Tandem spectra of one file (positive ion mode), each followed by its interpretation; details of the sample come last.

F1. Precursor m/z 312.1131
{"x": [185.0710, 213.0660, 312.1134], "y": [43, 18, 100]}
Likely formula C20H13N3O ([M+H]+, ion C20H14N3O+).
Candidates for C20H13N3O [M+H]+, with the chance of each: 0.16 (1H-Indol-3-yl)(9H-pyrido[3,4-b]indol-1-yl)methanone, O=C(c1c[nH]c2ccccc12)c1nccc2c1[nH]c1ccccc12; 0.10 Marinoquinoline F, O=C(c1c[nH]c2ccccc12)c1nc2ccccc2c2cc[nH]c12; 0.74 other
Peak assignments: 185.0710 C11H9N2O+; 312.1134 precursor

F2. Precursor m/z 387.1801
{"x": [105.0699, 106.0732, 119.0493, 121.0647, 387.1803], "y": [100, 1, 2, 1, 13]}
Tentatively Cc1ccc(C2OC3COC(c4ccc(C)cc4)OC3C(C(O)CO)O2)cc1 (C22H26O6, [M+H]+).
Candidates for C22H26O6 [M+H]+, with the chance of each: 0.59 Cc1ccc(C2OC3COC(c4ccc(C)cc4)OC3C(C(O)CO)O2)cc1; 0.41 other
Peak assignments: 105.0699 C8H9+; 387.1803 precursor

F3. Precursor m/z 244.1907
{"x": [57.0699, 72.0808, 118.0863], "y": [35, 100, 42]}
Likely formula C13H25NO3 ([M+H]+, ion C13H26NO3+). Class: Carboxylic acids and derivatives.
Candidates for C13H25NO3 [M+H]+, with the chance of each: 0.43 2-(octanoylamino)pentanoic acid, CCCCCCCC(=O)NC(CCC)C(=O)O; 0.11 Val-C8:0, CCCCCCCC(=O)NC(C(=O)O)C(C)C; 0.46 other
Peak assignments: 57.0699 C4H9+; 72.0808 C4H10N+; 118.0863 C5H12NO2+

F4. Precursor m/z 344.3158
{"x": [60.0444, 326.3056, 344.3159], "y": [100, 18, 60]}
Composition C20H42NO3+; not identified further.
Peak assignments: 60.0444 C2H6NO+; 326.3056 C20H40NO2+; 344.3159 precursor

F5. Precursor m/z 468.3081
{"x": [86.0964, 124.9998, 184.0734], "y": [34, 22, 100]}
Composition C22H47NO7P+; not identified further. Class: Glycerophospholipids.
Peak assignments: 86.0964 C5H12N+; 124.9998 C2H6O4P+; 184.0734 C5H15NO4P+

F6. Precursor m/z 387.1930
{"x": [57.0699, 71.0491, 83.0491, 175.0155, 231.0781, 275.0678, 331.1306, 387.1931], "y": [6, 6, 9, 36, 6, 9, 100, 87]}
Mass differences fit C4H8 to 331.1306. Candidate ion formulas, none certain: C19H32O6P+ 0.54. If C19H32O6P+: main product ions: 331.1306 C15H24O6P+, 275.0678 C11H16O6P+, 231.0781 C10H16O4P+, 175.0155 C6H8O4P+, 83.0491 C5H7O+, 71.0491 C4H7O+, 57.0699 C4H9+.

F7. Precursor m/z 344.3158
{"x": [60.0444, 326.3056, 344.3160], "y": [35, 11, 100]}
Composition C20H42NO3+; not identified further.
Peak assignments: 60.0444 C2H6NO+; 326.3056 C20H40NO2+; 344.3160 precursor

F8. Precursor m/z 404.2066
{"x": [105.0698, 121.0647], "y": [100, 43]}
Composition C22H30NO6+; not identified further.
Peak assignments: 105.0698 C8H9+; 121.0647 C8H9O+

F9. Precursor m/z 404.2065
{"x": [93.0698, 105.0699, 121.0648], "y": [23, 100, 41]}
Likely formula C22H26O6 ([M+NH4]+, ion C22H30NO6+).
Candidates for C22H26O6 [M+NH4]+, with the chance of each: 0.39 Cc1ccc(C2OC3COC(c4ccc(C)cc4)OC3C(C(O)CO)O2)cc1; 0.07 Cc1ccc(C2OCC(C3OC(c4ccc(C)cc4)OC3C(O)CO)O2)cc1; 0.05 Cc1cccc(C2OC3COC(c4cccc(C)c4)OC3C(C(O)CO)O2)c1; 0.05 Cc1ccc(C2OCC(C(O)C(O)C3COC(c4ccc(C)cc4)O3)O2)cc1; 0.44 other
Peak assignments: 93.0698 C7H9+; 105.0699 C8H9+; 121.0648 C8H9O+

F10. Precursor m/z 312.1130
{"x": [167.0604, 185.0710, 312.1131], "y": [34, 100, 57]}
Likely formula C20H13N3O ([M+H]+, ion C20H14N3O+).
Peak assignments: 167.0604 C11H7N2+; 185.0710 C11H9N2O+; 312.1131 precursor

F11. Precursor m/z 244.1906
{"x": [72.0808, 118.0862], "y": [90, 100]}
Likely formula C13H25NO3 ([M+H]+, ion C13H26NO3+). Class: Carboxylic acids and derivatives.
Candidates for C13H25NO3 [M+H]+, with the chance of each: 0.43 2-(octanoylamino)pentanoic acid, CCCCCCCC(=O)NC(CCC)C(=O)O; 0.11 Val-C8:0, CCCCCCCC(=O)NC(C(=O)O)C(C)C; 0.46 other
Peak assignments: 72.0808 C4H10N+; 118.0862 C5H12NO2+

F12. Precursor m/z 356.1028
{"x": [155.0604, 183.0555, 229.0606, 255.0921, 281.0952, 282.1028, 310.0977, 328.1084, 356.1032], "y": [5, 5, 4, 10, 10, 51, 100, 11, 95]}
[M+H]+ of C21H13N3O3, probably Pityriacitrin B, O=C(O)c1cc2c([nH]c3ccccc32)c(C(=O)c2c[nH]c3ccccc23)n1. Class: Harmala alkaloids.
Candidates for C21H13N3O3 [M+H]+, with the chance of each: 0.73 Pityriacitrin B, O=C(O)c1cc2c([nH]c3ccccc32)c(C(=O)c2c[nH]c3ccccc23)n1; 0.27 other
Peak assignments: 155.0604 C10H7N2+; 183.0555 C11H7N2O+; 229.0606 C12H9N2O3+; 255.0921 C18H11N2+; 282.1028 C19H12N3+; 310.0977 C20H12N3O+; 328.1084 C20H14N3O2+; 356.1032 precursor

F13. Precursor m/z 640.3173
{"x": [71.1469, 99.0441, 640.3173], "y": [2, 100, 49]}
Ion formula probably C28H50NO15+. This scan alone may not settle the call.
Peak assignments: 99.0441 C5H7O2+; 640.3173 precursor

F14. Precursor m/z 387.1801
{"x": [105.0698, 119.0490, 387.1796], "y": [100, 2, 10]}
Composition C22H27O6+; not identified further.
Candidates for C22H26O6 [M+H]+, with the chance of each: 0.35 Cc1ccc(C2OC3COC(c4ccc(C)cc4)OC3C(C(O)CO)O2)cc1; 0.65 other
Peak assignments: 105.0698 C8H9+; 387.1796 precursor

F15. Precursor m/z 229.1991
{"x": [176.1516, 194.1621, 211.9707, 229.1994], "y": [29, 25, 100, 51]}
Composition C13H26NO2+; not identified further. What was isolated is the M+1 isotope of that ion.

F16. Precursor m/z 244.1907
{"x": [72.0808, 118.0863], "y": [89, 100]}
Likely formula C13H25NO3 ([M+H]+, ion C13H26NO3+). Class: Carboxylic acids and derivatives.
Candidates for C13H25NO3 [M+H]+, with the chance of each: 0.43 2-(octanoylamino)pentanoic acid, CCCCCCCC(=O)NC(CCC)C(=O)O; 0.11 Val-C8:0, CCCCCCCC(=O)NC(C(=O)O)C(C)C; 0.46 other
Peak assignments: 72.0808 C4H10N+; 118.0863 C5H12NO2+

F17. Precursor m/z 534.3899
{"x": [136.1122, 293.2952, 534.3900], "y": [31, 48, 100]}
Composition C30H52N3O5+; not identified further. This scan alone may not settle the call.
Candidates for C30H51N3O5 [M+H]+, with the chance of each: 0.17 CC1NC(CC(CC=O)CCC2C#CCC3CC(C)(CCN3)NCC(O)(CC(=O)O)CCCC2)CCC1O; 0.05 CC1C(O)CCC2CC(CCC3C#CCC4CC(C)(CCN4)NCC(O)(CC(=O)O)CCC(O)C3)CCN21 (in silico); 0.78 other
Peak assignments: 136.1122 C9H14N+; 293.2952 C19H37N2+; 534.3900 precursor

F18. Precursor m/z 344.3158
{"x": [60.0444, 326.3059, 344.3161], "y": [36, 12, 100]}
Composition C20H42NO3+; not identified further.
Peak assignments: 60.0444 C2H6NO+; 326.3059 C20H40NO2+; 344.3161 precursor

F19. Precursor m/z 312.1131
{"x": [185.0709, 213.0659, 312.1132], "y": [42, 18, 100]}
Likely formula C20H13N3O ([M+H]+, ion C20H14N3O+).
Candidates for C20H13N3O [M+H]+, with the chance of each: 0.16 (1H-Indol-3-yl)(9H-pyrido[3,4-b]indol-1-yl)methanone, O=C(c1c[nH]c2ccccc12)c1nccc2c1[nH]c1ccccc12; 0.10 Marinoquinoline F, O=C(c1c[nH]c2ccccc12)c1nc2ccccc2c2cc[nH]c12; 0.74 other
Peak assignments: 185.0709 C11H9N2O+; 312.1132 precursor

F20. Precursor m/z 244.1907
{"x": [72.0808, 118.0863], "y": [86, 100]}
Likely formula C13H25NO3 ([M+H]+, ion C13H26NO3+). Class: Carboxylic acids and derivatives.
Candidates for C13H25NO3 [M+H]+, with the chance of each: 0.43 2-(octanoylamino)pentanoic acid, CCCCCCCC(=O)NC(CCC)C(=O)O; 0.11 Val-C8:0, CCCCCCCC(=O)NC(C(=O)O)C(C)C; 0.46 other
Peak assignments: 72.0808 C4H10N+; 118.0863 C5H12NO2+

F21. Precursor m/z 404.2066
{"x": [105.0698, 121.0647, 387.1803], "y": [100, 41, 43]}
Likely formula C22H26O6 ([M+NH4]+, ion C22H30NO6+).
Candidates for C22H26O6 [M+NH4]+, with the chance of each: 0.14 Cc1ccc(C2OC3COC(c4ccc(C)cc4)OC3C(C(O)CO)O2)cc1; 0.86 other
Peak assignments: 105.0698 C8H9+; 121.0647 C8H9O+; 387.1803 C22H27O6+

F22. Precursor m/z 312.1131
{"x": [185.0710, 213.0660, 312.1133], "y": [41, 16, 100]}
Likely formula C20H13N3O ([M+H]+, ion C20H14N3O+).
Candidates for C20H13N3O [M+H]+, with the chance of each: 0.16 (1H-Indol-3-yl)(9H-pyrido[3,4-b]indol-1-yl)methanone, O=C(c1c[nH]c2ccccc12)c1nccc2c1[nH]c1ccccc12; 0.10 Marinoquinoline F, O=C(c1c[nH]c2ccccc12)c1nc2ccccc2c2cc[nH]c12; 0.74 other
Peak assignments: 185.0710 C11H9N2O+; 312.1133 precursor
